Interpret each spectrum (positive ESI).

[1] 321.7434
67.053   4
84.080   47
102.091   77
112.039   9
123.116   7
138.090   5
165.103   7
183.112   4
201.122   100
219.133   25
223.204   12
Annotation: Fragments with one fitting formula: 112.039 C5H6NO2+, 84.080 C5H10N+. Formula: undetermined. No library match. RT = 775 s

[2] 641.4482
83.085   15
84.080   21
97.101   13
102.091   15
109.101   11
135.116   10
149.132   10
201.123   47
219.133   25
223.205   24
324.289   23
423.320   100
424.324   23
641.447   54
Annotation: C33H61N4O8+; most likely C33H60N4O8 as [M+H]+. No structure assigned. (p = 0.71). RT = 778 s.
Peak formulas, by exact mass: m/z 83.085 C6H11+; m/z 84.080 C5H10N+; m/z 97.101 C7H13+; m/z 102.091 C5H12NO+; m/z 109.101 C8H13+; m/z 135.116 C10H15+; m/z 149.132 C11H17+; m/z 219.133 C9H19N2O4+; m/z 223.205 C15H27O+; m/z 324.289 C20H38NO2+; m/z 423.320 C24H43N2O4+; m/z 641.447 C33H61N4O8+ (precursor)
Structure candidates for C33H60N4O8 [M+H]+, most likely first: CC(C)CCCCCCCCCC=CC(=O)N(O)CCCCCNC(=O)CCC(=O)N(O)CCCCCNC(=O)CCC(=O)O (in silico): 0.12; none of these: 0.88

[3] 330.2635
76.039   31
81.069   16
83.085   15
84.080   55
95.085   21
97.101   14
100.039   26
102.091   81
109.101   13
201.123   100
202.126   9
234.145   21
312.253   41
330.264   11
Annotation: C18H36NO4+; most likely C18H35NO4 as [M+H]+. No structure assigned. (p = 0.94). RT = 779 s.
Peak formulas, by exact mass: m/z 76.039 C2H6NO2+; m/z 81.069 C6H9+; m/z 83.085 C6H11+; m/z 84.080 C5H10N+; m/z 95.085 C7H11+; m/z 97.101 C7H13+; m/z 100.039 C4H6NO2+; m/z 102.091 C5H12NO+; m/z 109.101 C8H13+; m/z 312.253 C18H34NO3+ loss of H2O; m/z 330.264 C18H36NO4+ (precursor)

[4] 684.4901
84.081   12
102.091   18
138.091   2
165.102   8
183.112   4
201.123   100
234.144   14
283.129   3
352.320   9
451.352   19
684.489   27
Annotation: C35H66N5O8+; most likely C35H65N5O8 as [M+H]+. No structure assigned. (p = 0.73). RT = 784 s.
Peak formulas, by exact mass: m/z 84.081 C5H10N+; m/z 102.091 C5H12NO+; m/z 234.144 C9H20N3O4+; m/z 352.320 C22H42NO2+; m/z 451.352 C26H47N2O4+; m/z 684.489 C35H66N5O8+ (precursor)

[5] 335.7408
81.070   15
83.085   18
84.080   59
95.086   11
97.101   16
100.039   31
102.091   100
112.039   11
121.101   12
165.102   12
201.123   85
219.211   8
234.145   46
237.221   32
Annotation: Fragments with one fitting formula: 121.101 C9H13+, 112.039 C5H6NO2+, 100.039 C4H6NO2+, 97.101 C7H13+, 95.086 C7H11+, 84.080 C5H10N+, 83.085 C6H11+, 81.070 C6H9+. Formula: undetermined. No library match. RT = 785 s

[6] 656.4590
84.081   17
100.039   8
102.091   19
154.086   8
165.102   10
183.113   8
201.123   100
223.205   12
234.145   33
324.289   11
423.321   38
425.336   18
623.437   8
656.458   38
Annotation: C33H62N5O8+; most likely C33H61N5O8 as [M+H]+. No structure assigned. (p = 0.77). RT = 785 s.
Peak formulas, by exact mass: m/z 84.081 C5H10N+; m/z 100.039 C4H6NO2+; m/z 102.091 C5H12NO+; m/z 154.086 C8H12NO2+; m/z 183.113 C9H15N2O2+; m/z 223.205 C15H27O+; m/z 234.145 C9H20N3O4+; m/z 324.289 C20H38NO2+; m/z 423.321 C24H43N2O4+; m/z 425.336 C24H45N2O4+; m/z 656.458 C33H62N5O8+ (precursor)
Structure candidates for C33H61N5O8 [M+H]+, most likely first: CC(C)CCCCCCCCCC=CC(=O)N(O)CCCCCNC(=O)CCC(=O)N(O)CCCCCNC(=O)CCC(=O)NO: 0.44; none of these: 0.56

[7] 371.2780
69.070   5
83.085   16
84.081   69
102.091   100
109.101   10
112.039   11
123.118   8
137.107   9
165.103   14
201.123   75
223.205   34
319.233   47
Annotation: Fragments with one fitting formula: 137.107 C8H13N2+, 123.118 C9H15+, 112.039 C5H6NO2+, 109.101 C8H13+, 84.081 C5H10N+, 83.085 C6H11+. Formula: undetermined. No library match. RT = 790 s

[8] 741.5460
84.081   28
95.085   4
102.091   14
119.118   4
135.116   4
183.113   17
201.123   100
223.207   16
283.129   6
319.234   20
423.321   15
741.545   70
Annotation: Ion formula probably C41H74N4NaO6+. Another ion of the same compound would help confirm this. (p = 0.53). RT = 792 s.
Peak formulas, by exact mass: m/z 84.081 C5H10N+; m/z 102.091 C5H12NO+; m/z 119.118 C5H15N2O+; m/z 135.116 C10H15+; m/z 183.113 C9H15N2O2+; m/z 223.207 C15H27O+; m/z 741.545 C41H74N4NaO6+ (precursor)

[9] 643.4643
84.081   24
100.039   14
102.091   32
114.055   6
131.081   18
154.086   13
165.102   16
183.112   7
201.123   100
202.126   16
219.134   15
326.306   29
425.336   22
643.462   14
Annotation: C33H63N4O8+; most likely C33H62N4O8 as [M+H]+. No structure assigned. (p = 0.83). RT = 795 s.
Peak formulas, by exact mass: m/z 84.081 C5H10N+; m/z 100.039 C4H6NO2+; m/z 102.091 C5H12NO+; m/z 114.055 C5H8NO2+; m/z 131.081 C5H11N2O2+; m/z 154.086 C8H12NO2+; m/z 183.112 C9H15N2O2+; m/z 219.134 C9H19N2O4+; m/z 326.306 C20H40NO2+; m/z 425.336 C24H45N2O4+; m/z 643.462 C33H63N4O8+ (precursor)
Structure candidates for C33H62N4O8 [M+H]+, most likely first: CC(C)CCCCCCCCCCCC(=O)N(O)CCCCCNC(=O)CCC(=O)N(O)CCCCCNC(=O)CCC(=O)O (in silico): 0.16; none of these: 0.84

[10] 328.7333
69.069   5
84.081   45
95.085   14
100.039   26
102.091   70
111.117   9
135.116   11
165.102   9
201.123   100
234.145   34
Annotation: Fragments with one fitting formula: 111.117 C8H15+, 100.039 C4H6NO2+, 95.085 C7H11+, 84.081 C5H10N+, 69.069 C5H9+. Formula: undetermined. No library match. RT = 797 s

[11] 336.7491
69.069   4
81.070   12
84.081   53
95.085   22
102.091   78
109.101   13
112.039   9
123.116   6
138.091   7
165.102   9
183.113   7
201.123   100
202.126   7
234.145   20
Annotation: Fragments with one fitting formula: 112.039 C5H6NO2+, 109.101 C8H13+, 95.085 C7H11+, 84.081 C5H10N+, 81.070 C6H9+. Formula: undetermined. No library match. RT = 802 s

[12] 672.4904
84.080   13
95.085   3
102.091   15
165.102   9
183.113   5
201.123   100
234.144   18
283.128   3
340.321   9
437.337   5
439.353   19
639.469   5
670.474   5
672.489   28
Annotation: Ion formula probably C34H66N5O8+. (p = 0.83). RT = 802 s.
Peak formulas, by exact mass: m/z 84.080 C5H10N+; m/z 102.091 C5H12NO+; m/z 183.113 C9H15N2O2+; m/z 234.144 C9H20N3O4+; m/z 340.321 C21H42NO2+; m/z 437.337 C25H45N2O4+; m/z 439.353 C25H47N2O4+; m/z 672.489 C34H66N5O8+ (precursor)

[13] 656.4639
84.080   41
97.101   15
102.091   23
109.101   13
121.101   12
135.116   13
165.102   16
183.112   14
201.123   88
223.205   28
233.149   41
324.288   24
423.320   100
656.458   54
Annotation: C33H62N5O8+; most likely C33H61N5O8 as [M+H]+. No structure assigned. (p = 0.76). RT = 813 s.
Peak formulas, by exact mass: m/z 84.080 C5H10N+; m/z 97.101 C7H13+; m/z 102.091 C5H12NO+; m/z 109.101 C8H13+; m/z 121.101 C9H13+; m/z 135.116 C10H15+; m/z 183.112 C9H15N2O2+; m/z 223.205 C15H27O+; m/z 233.149 C10H21N2O4+; m/z 324.288 C20H38NO2+; m/z 656.458 C33H62N5O8+ (precursor)
Structure candidates for C33H61N5O8 [M+H]+, most likely first: CC(C)CCCCCCCCCC=CC(=O)N(O)CCCCCNC(=O)CCC(=O)N(O)CCCCCNC(=O)CCC(=O)NO: 0.44; none of these: 0.56

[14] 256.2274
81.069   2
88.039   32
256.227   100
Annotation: The ion is C15H30NO2+. (p = 0.97). RT = 816 s.
Peak formulas, by exact mass: m/z 81.069 C6H9+; m/z 88.039 C3H6NO2+; m/z 256.227 C15H30NO2+ (precursor)

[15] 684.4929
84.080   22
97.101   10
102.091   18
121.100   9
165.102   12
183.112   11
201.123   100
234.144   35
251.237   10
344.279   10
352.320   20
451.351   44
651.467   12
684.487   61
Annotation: C35H66N5O8+; most likely C35H65N5O8 as [M+H]+. No structure assigned. (p = 0.71). RT = 822 s.
Peak formulas, by exact mass: m/z 84.080 C5H10N+; m/z 97.101 C7H13+; m/z 102.091 C5H12NO+; m/z 121.100 C9H13+; m/z 183.112 C9H15N2O2+; m/z 234.144 C9H20N3O4+; m/z 251.237 C17H31O+; m/z 352.320 C22H42NO2+; m/z 684.487 C35H66N5O8+ (precursor)

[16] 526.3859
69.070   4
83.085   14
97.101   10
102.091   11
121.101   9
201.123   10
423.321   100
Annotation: Fragments with one fitting formula: 121.101 C9H13+, 97.101 C7H13+, 83.085 C6H11+. Ranked ion formulas (unconfirmed): C28H52N3O6+, score 0.17. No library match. RT = 823 s

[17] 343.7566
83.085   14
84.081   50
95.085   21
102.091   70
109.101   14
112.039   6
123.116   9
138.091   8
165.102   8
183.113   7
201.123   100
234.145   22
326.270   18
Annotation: Fragments with one fitting formula: 123.116 C9H15+, 112.039 C5H6NO2+, 109.101 C8H13+, 95.085 C7H11+, 84.081 C5H10N+, 83.085 C6H11+. Formula: undetermined. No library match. RT = 839 s

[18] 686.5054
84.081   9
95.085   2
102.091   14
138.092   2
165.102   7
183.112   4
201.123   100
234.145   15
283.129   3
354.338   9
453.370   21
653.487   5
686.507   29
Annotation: C35H68N5O8+; most likely C35H67N5O8 as [M+H]+. No structure assigned. Likely class: Fatty Acyls. (p = 0.86). RT = 839 s.
Peak formulas, by exact mass: m/z 84.081 C5H10N+; m/z 102.091 C5H12NO+; m/z 183.112 C9H15N2O2+; m/z 234.145 C9H20N3O4+; m/z 354.338 C22H44NO2+; m/z 453.370 C26H49N2O4+; m/z 686.507 C35H68N5O8+ (precursor)
Structure candidates for C35H67N5O8 [M+H]+, most likely first: CCCCCCCCCCCCCCCCC(=O)N(O)CCCCCNC(=O)CCC(=O)N(O)CCCCCNC(=O)CCC(=O)NO (in silico): 0.09; CC(C)CCCCCCCCCCCCCC(=O)N(O)CCCCCNC(=O)CCC(=O)N(O)CCCCCNC(=O)CCC(=O)NO (in silico): 0.05; none of these: 0.86

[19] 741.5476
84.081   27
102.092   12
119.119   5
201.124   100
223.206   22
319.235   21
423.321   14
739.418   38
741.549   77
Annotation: Fragments with one fitting formula: 102.092 C5H12NO+, 84.081 C5H10N+. Formula: undetermined. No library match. RT = 855 s

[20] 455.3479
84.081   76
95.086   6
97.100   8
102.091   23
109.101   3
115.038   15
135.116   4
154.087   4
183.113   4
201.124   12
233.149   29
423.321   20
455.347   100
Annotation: C25H47N2O5+; most likely C25H46N2O5 as [M+H]+. No structure assigned. (p = 0.75). RT = 867 s.
Peak formulas, by exact mass: m/z 84.081 C5H10N+; m/z 95.086 C7H11+; m/z 97.100 C7H13+; m/z 102.091 C5H12NO+; m/z 109.101 C8H13+; m/z 115.038 C5H7O3+; m/z 135.116 C10H15+; m/z 154.087 C8H12NO2+; m/z 183.113 C9H15N2O2+; m/z 233.149 C10H21N2O4+; m/z 423.321 C24H43N2O4+ loss of CH4O; m/z 455.347 C25H47N2O5+ (precursor)

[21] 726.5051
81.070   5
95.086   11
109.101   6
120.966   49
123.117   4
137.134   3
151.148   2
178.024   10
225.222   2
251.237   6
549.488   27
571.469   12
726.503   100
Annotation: Ion formula probably C38H74NNaO8P+. Likely class: Glycerophospholipids. (p = 0.66). RT = 890 s.
Peak formulas, by exact mass: m/z 81.070 C6H9+; m/z 95.086 C7H11+; m/z 109.101 C8H13+; m/z 123.117 C9H15+; m/z 178.024 C3H10NNaO4P+; m/z 251.237 C17H31O+; m/z 726.503 C38H74NNaO8P+ (precursor)
Structure candidates for C38H74NO8P [M+Na]+, most likely first: CCCCCCC=CCCCCCCCC(=O)OCC(COP(=O)(O)OCCNC)OC(=O)CCCCCCCCCCCCCCC: 0.05; CCCCCCCCC=CCCCCCCCC(=O)OCC(COP(=O)(O)OCCNC)OC(=O)CCCCCCCCCCCCC: 0.04; CCCCCCC=CCCCCCCCCCC(=O)OC(COC(=O)CCCCCCCCCCCCC)COP(=O)(O)OCCNC: 0.03; CCCCCCCC=CCCCCCCCC(=O)OCC(COP(=O)(O)OCCNC)OC(=O)CCCCCCCCCCCCCC (in silico): 0.03; none of these: 0.85

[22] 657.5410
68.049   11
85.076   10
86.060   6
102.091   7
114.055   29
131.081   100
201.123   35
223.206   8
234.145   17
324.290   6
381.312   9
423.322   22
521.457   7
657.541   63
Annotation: Fragments with one fitting formula: 131.081 C5H11N2O2+, 114.055 C5H8NO2+, 86.060 C4H8NO+, 85.076 C4H9N2+, 68.049 C4H6N+. Ranked ion formulas (unconfirmed): C37H73N2O7+, score 0.29. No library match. RT = 905 s

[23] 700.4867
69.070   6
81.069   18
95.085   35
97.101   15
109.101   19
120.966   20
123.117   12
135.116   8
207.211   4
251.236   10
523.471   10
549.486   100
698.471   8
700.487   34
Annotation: Tentatively the lipid PE 31:0 (C36H72NO8P, [M+Na]+). Another ion of the same compound would help confirm this. (p = 0.67). RT = 907 s.
Peak formulas, by exact mass: m/z 69.070 C5H9+; m/z 81.069 C6H9+; m/z 95.085 C7H11+; m/z 97.101 C7H13+; m/z 109.101 C8H13+; m/z 123.117 C9H15+; m/z 135.116 C10H15+; m/z 251.236 C17H31O+; m/z 700.487 C36H72NNaO8P+ (precursor)

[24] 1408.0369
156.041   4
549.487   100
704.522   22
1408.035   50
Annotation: Ion formula probably C76H149N2O16P2+. Another ion of the same compound would help confirm this. Much of the strong signal is not assigned to this ion. RT = 914 s

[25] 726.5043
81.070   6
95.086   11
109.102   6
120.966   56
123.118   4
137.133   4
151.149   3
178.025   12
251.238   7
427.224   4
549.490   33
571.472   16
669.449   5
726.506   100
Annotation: Ion formula probably C38H74NNaO8P+. (p = 0.66). RT = 950 s.
Peak formulas, by exact mass: m/z 81.070 C6H9+; m/z 95.086 C7H11+; m/z 123.118 C9H15+; m/z 137.133 C10H17+; m/z 151.149 C11H19+; m/z 178.025 C3H10NNaO4P+; m/z 251.238 C17H31O+; m/z 427.224 C20H37NaO6P+; m/z 549.490 C35H65O4+; m/z 726.506 C38H74NNaO8P+ (precursor)
Structure candidates for C38H74NO8P [M+Na]+, most likely first: CCCCCCC=CCCCCCCCC(=O)OCC(COP(=O)(O)OCCNC)OC(=O)CCCCCCCCCCCCCCC: 0.05; CCCCCCCCC=CCCCCCCCC(=O)OCC(COP(=O)(O)OCCNC)OC(=O)CCCCCCCCCCCCC: 0.04; CCCCCCC=CCCCCCCCCCC(=O)OC(COC(=O)CCCCCCCCCCCCC)COP(=O)(O)OCCNC: 0.03; CCCCCCCC=CCCCCCCCC(=O)OCC(COP(=O)(O)OCCNC)OC(=O)CCCCCCCCCCCCCC (in silico): 0.03; none of these: 0.85

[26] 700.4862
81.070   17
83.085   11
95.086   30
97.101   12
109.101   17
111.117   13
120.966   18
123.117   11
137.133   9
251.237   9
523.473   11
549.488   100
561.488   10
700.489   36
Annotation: Tentatively the lipid PE 31:0 (C36H72NO8P, [M+Na]+). Another ion of the same compound would help confirm this. (p = 0.54). RT = 952 s.
Peak formulas, by exact mass: m/z 81.070 C6H9+; m/z 83.085 C6H11+; m/z 95.086 C7H11+; m/z 97.101 C7H13+; m/z 109.101 C8H13+; m/z 111.117 C8H15+; m/z 123.117 C9H15+; m/z 137.133 C10H17+; m/z 251.237 C17H31O+; m/z 523.473 C33H63O4+; m/z 700.489 C36H72NNaO8P+ (precursor)

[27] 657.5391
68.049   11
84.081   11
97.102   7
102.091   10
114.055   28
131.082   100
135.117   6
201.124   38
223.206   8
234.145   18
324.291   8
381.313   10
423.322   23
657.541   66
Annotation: Fragments with one fitting formula: 135.117 C10H15+, 114.055 C5H8NO2+, 97.102 C7H13+, 84.081 C5H10N+, 68.049 C4H6N+. Formula: undetermined. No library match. RT = 953 s

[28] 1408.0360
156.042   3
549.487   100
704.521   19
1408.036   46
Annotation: Ion formula probably C76H149N2O16P2+. Another ion of the same compound would help confirm this. Much of the strong signal is not assigned to this ion. RT = 959 s

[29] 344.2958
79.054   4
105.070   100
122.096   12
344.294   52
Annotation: C23H38NO+; most likely C23H37NO as [M+H]+. No structure assigned. (p = 0.75). RT = 992 s.
Peak formulas, by exact mass: m/z 79.054 C6H7+; m/z 105.070 C8H9+; m/z 122.096 C8H12N+; m/z 344.294 C23H38NO+ (precursor)

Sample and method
Organism: Tenacibaculum
Mass spectrometer: impact II
Preparation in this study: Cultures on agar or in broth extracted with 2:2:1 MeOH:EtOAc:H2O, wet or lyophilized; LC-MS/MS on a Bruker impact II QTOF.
Strain: Cn-5-1
Extract: Wet
Medium: agar
Data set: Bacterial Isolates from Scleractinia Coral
